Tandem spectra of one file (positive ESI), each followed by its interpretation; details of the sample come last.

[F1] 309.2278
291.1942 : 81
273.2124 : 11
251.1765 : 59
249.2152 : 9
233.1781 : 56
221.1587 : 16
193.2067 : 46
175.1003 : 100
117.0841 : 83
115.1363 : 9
Tentative composition C15H33O6+. This scan alone may not settle the call. Much of the strong signal is not assigned to this ion. tR 4.9 min.

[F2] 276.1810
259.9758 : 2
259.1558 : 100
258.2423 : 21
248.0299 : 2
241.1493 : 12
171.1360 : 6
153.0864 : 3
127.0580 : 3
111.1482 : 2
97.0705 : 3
Tentative composition C13H26NO5+. This ion alone may not settle the call. tR 5.0 min.

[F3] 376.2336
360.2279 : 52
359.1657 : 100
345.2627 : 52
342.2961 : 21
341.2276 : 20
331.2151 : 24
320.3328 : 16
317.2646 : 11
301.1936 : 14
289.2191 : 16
Tentative composition C18H34NO7+. This scan alone may not settle the call. tR 5.0 min.

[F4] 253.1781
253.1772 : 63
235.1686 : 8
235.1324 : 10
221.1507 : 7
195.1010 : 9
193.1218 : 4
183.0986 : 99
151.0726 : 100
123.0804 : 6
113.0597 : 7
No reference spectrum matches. No confident formula. tR 5.1 min.

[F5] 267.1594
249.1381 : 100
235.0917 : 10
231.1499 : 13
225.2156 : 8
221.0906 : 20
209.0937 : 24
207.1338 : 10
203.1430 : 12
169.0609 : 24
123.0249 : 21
The ion is C15H23O4+. This scan alone may not settle the call. Much of the strong signal is not assigned to this ion. tR 5.1 min.

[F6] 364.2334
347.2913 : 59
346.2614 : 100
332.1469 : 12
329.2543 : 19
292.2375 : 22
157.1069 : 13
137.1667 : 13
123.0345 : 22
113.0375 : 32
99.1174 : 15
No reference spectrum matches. No confident formula. Low-mass fragments fit 99.1174 C7H15+. tR 5.1 min.

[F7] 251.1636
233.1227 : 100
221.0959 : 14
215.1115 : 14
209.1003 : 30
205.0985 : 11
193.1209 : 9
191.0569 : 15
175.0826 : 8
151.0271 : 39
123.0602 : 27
Tentative composition C15H23O3+. This scan alone may not settle the call. Much of the strong signal is not assigned to this ion. tR 5.2 min.

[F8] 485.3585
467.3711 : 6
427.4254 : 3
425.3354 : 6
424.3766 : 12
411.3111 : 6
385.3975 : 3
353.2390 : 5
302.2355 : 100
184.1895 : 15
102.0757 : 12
The ion is C26H49N2O6+. This scan alone may not settle the call. tR 5.4 min.

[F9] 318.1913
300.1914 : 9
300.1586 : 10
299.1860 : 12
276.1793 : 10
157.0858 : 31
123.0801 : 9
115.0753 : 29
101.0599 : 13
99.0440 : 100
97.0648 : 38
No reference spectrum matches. Tentative formulas, best first: C15H28NO6+ 0.50. If C15H28NO6+: fragments: 276.1793 C13H26NO5+, 157.0858 C8H13O3+, 123.0801 C8H11O+, 115.0753 C6H11O2+, 101.0599 C5H9O2+, 99.0440 C5H7O2+, 97.0648 C6H9O+. Precursor loses C2H2O to 276.1793. tR 5.4 min.

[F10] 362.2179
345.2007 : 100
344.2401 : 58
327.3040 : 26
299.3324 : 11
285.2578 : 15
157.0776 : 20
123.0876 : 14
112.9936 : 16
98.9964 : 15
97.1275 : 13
Tentative composition C17H32NO7+. This scan alone may not settle the call. Much of the strong signal is not assigned to this ion. tR 5.6 min.

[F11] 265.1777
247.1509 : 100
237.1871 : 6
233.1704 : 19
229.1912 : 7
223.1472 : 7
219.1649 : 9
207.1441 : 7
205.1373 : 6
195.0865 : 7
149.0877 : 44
Tentative composition C16H25O3+. This scan alone may not settle the call. Much of the strong signal is not assigned to this ion. tR 5.6 min.

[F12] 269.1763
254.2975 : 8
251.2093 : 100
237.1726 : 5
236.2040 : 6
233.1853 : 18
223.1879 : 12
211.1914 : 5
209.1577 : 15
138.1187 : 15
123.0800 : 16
The ion is C15H25O4+. This scan alone may not settle the call. Much of the strong signal is not assigned to this ion. tR 5.6 min.

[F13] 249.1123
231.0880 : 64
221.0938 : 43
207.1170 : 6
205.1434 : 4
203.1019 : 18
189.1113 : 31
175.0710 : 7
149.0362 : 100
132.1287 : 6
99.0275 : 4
The ion is C14H17O4+. This scan alone may not settle the call. Much of the strong signal is not assigned to this ion. tR 5.6 min.

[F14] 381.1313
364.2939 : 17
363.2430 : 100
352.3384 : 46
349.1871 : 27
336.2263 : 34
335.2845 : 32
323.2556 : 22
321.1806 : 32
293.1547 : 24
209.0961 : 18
Tentative composition C20H22NaO6+. Much of the strong signal is not assigned to this ion. tR 5.7 min.

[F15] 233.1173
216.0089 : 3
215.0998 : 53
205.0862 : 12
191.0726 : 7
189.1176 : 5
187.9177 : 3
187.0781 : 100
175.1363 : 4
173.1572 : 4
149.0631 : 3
The ion is C14H17O3+. This scan alone may not settle the call. Much of the strong signal is not assigned to this ion. tR 5.7 min.

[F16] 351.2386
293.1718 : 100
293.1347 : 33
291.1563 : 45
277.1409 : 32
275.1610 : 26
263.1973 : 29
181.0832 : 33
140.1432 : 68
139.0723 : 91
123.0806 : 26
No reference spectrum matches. No confident formula. Low-mass fragments fit 140.1432 C9H18N+. tR 5.7 min.

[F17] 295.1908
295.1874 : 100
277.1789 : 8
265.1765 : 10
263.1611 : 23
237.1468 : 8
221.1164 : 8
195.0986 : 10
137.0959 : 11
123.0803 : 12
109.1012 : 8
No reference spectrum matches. No confident formula. Precursor loses H2O to 277.1789. Low-mass fragments fit 109.1012 C8H13+. tR 5.7 min.

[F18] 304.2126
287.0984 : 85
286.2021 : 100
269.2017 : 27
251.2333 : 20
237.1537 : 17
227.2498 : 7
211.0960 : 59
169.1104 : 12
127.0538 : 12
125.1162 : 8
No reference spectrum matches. No confident formula. Precursor loses H2O to 286.2021. tR 5.8 min.

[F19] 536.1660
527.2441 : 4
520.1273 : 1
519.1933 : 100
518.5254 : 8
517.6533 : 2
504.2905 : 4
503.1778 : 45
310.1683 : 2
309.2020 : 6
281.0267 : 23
Reads as siloxane background ion. This scan alone may not settle the call. Estimated probability 0.93. tR 5.8 min.

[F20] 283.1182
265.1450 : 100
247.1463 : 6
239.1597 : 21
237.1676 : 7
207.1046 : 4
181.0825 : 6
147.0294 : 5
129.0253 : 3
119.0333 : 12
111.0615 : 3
Tentative composition C14H19O6+. This scan alone may not settle the call. Much of the strong signal is not assigned to this ion. tR 5.9 min.

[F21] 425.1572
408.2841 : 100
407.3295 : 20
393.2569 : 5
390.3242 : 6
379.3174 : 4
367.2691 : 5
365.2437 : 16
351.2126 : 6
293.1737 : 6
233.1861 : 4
Tentative composition C22H26NaO7+. Much of the strong signal is not assigned to this ion. tR 6.0 min.

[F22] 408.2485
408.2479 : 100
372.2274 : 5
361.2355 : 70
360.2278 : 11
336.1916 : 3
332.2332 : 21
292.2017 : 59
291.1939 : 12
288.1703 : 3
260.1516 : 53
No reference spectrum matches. Tentative formulas, best first: C21H34N3O5+ 0.45. tR 6.0 min.

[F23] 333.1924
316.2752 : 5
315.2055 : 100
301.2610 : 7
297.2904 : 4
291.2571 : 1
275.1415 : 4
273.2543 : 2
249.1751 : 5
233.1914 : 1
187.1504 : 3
The ion is C17H25N4O3+. This scan alone may not settle the call. Much of the strong signal is not assigned to this ion. tR 6.1 min.

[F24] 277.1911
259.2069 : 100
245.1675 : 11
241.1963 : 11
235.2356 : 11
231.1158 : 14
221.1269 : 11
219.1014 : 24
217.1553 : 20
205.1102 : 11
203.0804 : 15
Tentative composition C16H25N2O2+. This scan alone may not settle the call. Much of the strong signal is not assigned to this ion. tR 6.1 min.

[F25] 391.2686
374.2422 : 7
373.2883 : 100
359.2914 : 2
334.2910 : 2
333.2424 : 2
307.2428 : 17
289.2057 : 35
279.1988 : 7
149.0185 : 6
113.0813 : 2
The ion is C21H35N4O3+. This scan alone may not settle the call. Much of the strong signal is not assigned to this ion. tR 6.2 min.

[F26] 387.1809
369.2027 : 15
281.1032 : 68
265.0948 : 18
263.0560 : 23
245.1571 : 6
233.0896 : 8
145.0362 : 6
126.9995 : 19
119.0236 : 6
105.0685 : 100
Tentative composition C22H27O6+. This scan alone may not settle the call. tR 6.3 min.

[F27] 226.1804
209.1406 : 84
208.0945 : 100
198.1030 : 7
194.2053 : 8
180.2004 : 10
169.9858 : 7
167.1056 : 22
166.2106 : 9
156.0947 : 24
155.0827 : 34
Tentative composition C13H24NO2+. Much of the strong signal is not assigned to this ion. tR 6.4 min.

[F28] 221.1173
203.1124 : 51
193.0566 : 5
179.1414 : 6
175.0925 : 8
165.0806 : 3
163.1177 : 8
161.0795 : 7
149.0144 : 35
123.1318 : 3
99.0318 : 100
The ion is C13H17O3+. This scan alone may not settle the call. Much of the strong signal is not assigned to this ion. tR 6.4 min.

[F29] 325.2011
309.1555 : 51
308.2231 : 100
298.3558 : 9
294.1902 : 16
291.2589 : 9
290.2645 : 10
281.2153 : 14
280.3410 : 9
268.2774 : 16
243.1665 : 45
Tentative composition C18H29O5+. This scan alone may not settle the call. Much of the strong signal is not assigned to this ion. tR 6.5 min.

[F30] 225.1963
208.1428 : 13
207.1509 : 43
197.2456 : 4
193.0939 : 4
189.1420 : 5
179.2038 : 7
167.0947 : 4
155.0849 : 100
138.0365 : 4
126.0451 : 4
Tentative composition C13H25N2O+. This scan alone may not settle the call. Much of the strong signal is not assigned to this ion. tR 6.5 min.

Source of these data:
Source: Homo sapiens
Acquired on: LTQ Orbitrap Velos
Treatment: icMERS-CoV infection
Method: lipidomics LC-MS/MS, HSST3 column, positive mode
Material: primary lung fibroblasts
Time: 48 h
Data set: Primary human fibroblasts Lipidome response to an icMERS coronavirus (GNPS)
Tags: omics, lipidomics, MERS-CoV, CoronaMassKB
